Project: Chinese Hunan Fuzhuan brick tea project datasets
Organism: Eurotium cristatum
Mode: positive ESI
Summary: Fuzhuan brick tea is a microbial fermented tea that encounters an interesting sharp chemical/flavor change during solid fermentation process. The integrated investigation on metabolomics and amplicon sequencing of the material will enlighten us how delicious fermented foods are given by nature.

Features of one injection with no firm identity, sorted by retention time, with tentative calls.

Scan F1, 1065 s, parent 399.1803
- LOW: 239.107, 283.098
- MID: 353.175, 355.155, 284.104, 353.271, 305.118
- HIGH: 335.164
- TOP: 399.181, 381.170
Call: Likely formula C23H26O6 ([M+H]+, ion C23H27O6+).
Peaks: 399.181 = C23H27O6+ (precursor); 381.170 = C23H25O5+ (H2O lost); 355.155 = C21H23O5+ (C2H4O lost); 353.175 = C22H25O4+ (CH2O2 lost); 335.164 = C22H23O3+ (CH2O2 + H2O lost); 305.118 = C20H17O3+ (C3H10O3 lost); 283.098 = C17H15O4+ (C6H12O2 lost); 239.107 = C16H15O2+ (C7H12O4 lost)

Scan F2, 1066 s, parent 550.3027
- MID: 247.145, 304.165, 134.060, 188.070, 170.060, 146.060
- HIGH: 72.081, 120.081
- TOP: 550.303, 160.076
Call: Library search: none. Formula: undetermined. Low-mass fragments fit 146.060 C9H8NO+, 120.081 C8H10N+, 72.081 C4H10N+.

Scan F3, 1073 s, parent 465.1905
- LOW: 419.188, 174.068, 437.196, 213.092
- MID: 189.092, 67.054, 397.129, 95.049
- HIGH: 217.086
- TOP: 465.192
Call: Tentative composition C27H29O7+.
Peaks: 465.192 = C27H29O7+ (precursor); 437.196 = C26H29O6+ (CO lost); 397.129 = C22H21O7+ (C5H8 lost); 217.086 = C13H13O3+; 189.092 = C12H13O2+; 95.049 = C6H7O+; 67.054 = C5H7+

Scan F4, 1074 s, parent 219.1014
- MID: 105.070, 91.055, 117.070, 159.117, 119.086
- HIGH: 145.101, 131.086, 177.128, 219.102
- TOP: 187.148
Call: Tentative composition C13H15O3+.
Peaks: 219.102 = C13H15O3+ (precursor); 145.101 = C11H13+ (C2H2O3 lost); 131.086 = C10H11+ (C3H4O3 lost); 119.086 = C9H11+ (C4H4O3 lost); 117.070 = C9H9+ (C4H6O3 lost); 105.070 = C8H9+ (C5H6O3 lost); 91.055 = C7H7+ (C6H8O3 lost)

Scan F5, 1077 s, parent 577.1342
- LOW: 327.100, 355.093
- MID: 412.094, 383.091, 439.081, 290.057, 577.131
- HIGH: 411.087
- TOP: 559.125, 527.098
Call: Likely formula C30H24O12 ([M+H]+, ion C30H25O12+).
Candidates for C30H24O12 [M+H]+, with the chance of each: Remisporine B, COC(=O)C1(O)OC2(C(=O)OC)c3c(oc4cc(C)cc(O)c4c3=O)C3c4c(oc5cc(C)cc(O)c5c4=O)CC1C32 22%; COC1=C(C2C(=O)c3c(O)cc4c(c3C(=O)C2OC)C(=O)OC(C)C4)C(=O)c2c(O)cc3c(c2C1=O)C(=O)OC(C)C3 12%; other 66%
Peaks: 577.131 = C30H25O12+ (precursor); 559.125 = C30H23O11+ (H2O lost); 527.098 = C29H19O10+ (CH6O2 lost); 439.081 = C26H15O7+ (C4H10O5 lost); 412.094 = C25H16O6+•; 411.087 = C25H15O6+ (C5H10O6 lost)

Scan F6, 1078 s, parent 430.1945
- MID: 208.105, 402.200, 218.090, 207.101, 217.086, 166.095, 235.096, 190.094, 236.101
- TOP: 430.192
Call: Composition C24H29O7+; not identified further. What was isolated is the M+1 isotope of that ion.

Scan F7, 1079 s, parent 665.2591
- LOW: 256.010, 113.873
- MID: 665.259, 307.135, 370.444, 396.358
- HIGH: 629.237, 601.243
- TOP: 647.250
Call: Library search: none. Formula: undetermined. Precursor loses H2O to 647.250, CH2O2 + H2O to 601.243.

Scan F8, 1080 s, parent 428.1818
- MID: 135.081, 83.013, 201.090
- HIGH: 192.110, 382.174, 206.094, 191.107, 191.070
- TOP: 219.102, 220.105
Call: Tentative composition C22H26N3O6+.
Peaks: 219.102 = C13H15O3+; 206.094 = C10H12N3O2+; 201.090 = C11H11N3O+•; 191.107 = C12H15O2+; 191.070 = C11H11O3+; 135.081 = C9H11O+; 83.013 = C4H3O2+

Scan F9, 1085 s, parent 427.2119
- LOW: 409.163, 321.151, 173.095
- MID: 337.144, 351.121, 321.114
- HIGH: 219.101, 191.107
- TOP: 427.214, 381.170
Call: Tentative composition C25H31O6+.
Peaks: 427.214 = C25H31O6+ (precursor); 381.170 = C23H25O5+ (C2H6O lost); 337.144 = C21H21O4+ (C4H10O2 lost); 219.101 = C13H15O3+; 191.107 = C12H15O2+

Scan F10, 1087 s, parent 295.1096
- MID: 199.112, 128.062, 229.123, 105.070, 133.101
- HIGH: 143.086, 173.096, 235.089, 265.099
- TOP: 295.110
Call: Tentative composition C16H20ClO3+.
Peaks: 295.110 = C16H20ClO3+ (precursor); 265.099 = C15H18ClO2+ (CH2O lost); 235.089 = C14H16ClO+ (C2H4O2 lost); 229.123 = C15H17O2+ (CH3ClO lost); 199.112 = C14H15O+ (C2H5ClO2 lost); 173.096 = C12H13O+ (C4H7ClO2 lost); 143.086 = C11H11+ (C5H9ClO3 lost); 133.101 = C10H13+ (C6H7ClO3 lost); 128.062 = C10H8+•; 105.070 = C8H9+ (C8H11ClO3 lost)

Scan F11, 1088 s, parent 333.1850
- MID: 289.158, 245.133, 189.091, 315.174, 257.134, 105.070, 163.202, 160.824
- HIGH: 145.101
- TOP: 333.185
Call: Tentative composition C23H25O2+.
Peaks: 333.185 = C23H25O2+ (precursor); 257.134 = C20H17+ (C3H8O2 lost); 245.133 = C19H17+ (C4H8O2 lost); 189.091 = C12H13O2+ (C11H12 lost); 145.101 = C11H13+ (C12H12O2 lost); 105.070 = C8H9+

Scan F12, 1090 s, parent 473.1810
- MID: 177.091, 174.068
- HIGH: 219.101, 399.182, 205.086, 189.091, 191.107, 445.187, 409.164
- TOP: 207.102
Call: Tentative composition C25H29O9+.
Peaks: 445.187 = C24H29O8+ (CO lost); 399.182 = C23H27O6+ (C2H2O3 lost); 219.101 = C13H15O3+; 207.102 = C12H15O3+; 205.086 = C12H13O3+; 191.107 = C12H15O2+; 189.091 = C12H13O2+; 177.091 = C11H13O2+; 174.068 = C11H10O2+•

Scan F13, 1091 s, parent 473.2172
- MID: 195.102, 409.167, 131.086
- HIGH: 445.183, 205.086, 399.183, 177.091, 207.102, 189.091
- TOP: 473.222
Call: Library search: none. Formula: undetermined. Low-mass fragments fit 131.086 C10H11+.

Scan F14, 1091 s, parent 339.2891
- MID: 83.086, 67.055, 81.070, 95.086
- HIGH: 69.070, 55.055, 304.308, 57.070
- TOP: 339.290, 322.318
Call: Composition C21H39O3+; not identified further.
Peaks: 339.290 = C21H39O3+ (precursor); 95.086 = C7H11+; 83.086 = C6H11+; 81.070 = C6H9+; 69.070 = C5H9+; 67.055 = C5H7+; 57.070 = C4H9+; 55.055 = C4H7+

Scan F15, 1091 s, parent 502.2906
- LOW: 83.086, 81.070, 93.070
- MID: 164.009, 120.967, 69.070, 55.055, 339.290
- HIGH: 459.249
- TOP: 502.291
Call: Likely formula C23H46NO7P ([M+Na]+, ion C23H46NNaO7P+).
Peaks: 502.291 = C23H46NNaO7P+ (precursor); 459.249 = C21H41NaO7P+ (C2H5N lost); 339.290 = C21H39O3+ (C2H7NNaO4P lost); 164.009 = C2H8NNaO4P+; 93.070 = C7H9+; 83.086 = C6H11+; 81.070 = C6H9+; 69.070 = C5H9+; 55.055 = C4H7+
